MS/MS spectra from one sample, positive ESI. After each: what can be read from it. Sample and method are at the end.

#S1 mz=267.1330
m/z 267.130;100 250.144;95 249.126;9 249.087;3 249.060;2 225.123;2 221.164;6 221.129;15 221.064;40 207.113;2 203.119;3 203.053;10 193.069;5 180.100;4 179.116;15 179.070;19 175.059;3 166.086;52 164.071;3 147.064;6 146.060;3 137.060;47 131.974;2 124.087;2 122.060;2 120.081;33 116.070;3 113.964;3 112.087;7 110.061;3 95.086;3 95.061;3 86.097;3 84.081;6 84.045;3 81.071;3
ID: Precursor loses CH2O2 to 221.129. Small ions: 120.081 C8H10N+, 84.081 C5H10N+. Possible markers: 120.081 (phenylalanine immonium). Formula: undetermined. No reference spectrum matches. Elutes at 124 s.

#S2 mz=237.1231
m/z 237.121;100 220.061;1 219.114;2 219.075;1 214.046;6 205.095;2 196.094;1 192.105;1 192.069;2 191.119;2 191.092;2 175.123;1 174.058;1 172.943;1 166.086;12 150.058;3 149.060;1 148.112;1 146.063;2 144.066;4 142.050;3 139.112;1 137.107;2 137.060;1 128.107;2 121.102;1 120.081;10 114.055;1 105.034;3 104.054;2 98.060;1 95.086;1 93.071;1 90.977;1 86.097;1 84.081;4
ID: Precursor loses CH2O2 to 191.119. Small ions: 148.112 C10H14N+, 144.066 C6H10NO3+, 142.050 C6H8NO3+, 139.112 C9H15O+, 137.107 C8H13N2+, 128.107 C7H14NO+, 121.102 C9H13+, 120.081 C8H10N+, 114.055 C5H8NO2+, 98.060 C5H8NO+, 95.086 C7H11+, 93.071 C7H9+, 86.097 C5H12N+, 84.081 C5H10N+. Possible markers: 120.081 (phenylalanine immonium), 84.081 (lysine or pipecolate immonium). Formula: undetermined. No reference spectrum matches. Elutes at 127 s.

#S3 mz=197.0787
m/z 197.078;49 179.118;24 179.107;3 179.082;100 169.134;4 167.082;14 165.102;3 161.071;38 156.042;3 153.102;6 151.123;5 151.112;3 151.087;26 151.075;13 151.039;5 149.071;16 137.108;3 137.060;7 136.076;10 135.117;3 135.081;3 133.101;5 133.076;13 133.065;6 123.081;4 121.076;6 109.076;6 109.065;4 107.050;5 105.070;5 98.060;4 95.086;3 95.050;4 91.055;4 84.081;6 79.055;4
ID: Best ion formula, uncertain: C8H14NaO4+. The call may need more than this one scan. Much of the strong signal is not assigned to this ion. Elutes at 125 s.

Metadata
Source: Mus musculus
Instrument: Q Exactive
Preparation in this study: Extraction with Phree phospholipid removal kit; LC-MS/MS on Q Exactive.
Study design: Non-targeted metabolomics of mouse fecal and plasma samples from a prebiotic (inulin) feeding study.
Material: feces
Treatment: inulin prebiotic
Extract: Phree phospholipid removal kit
Dataset: Plasma and Fecal Samples
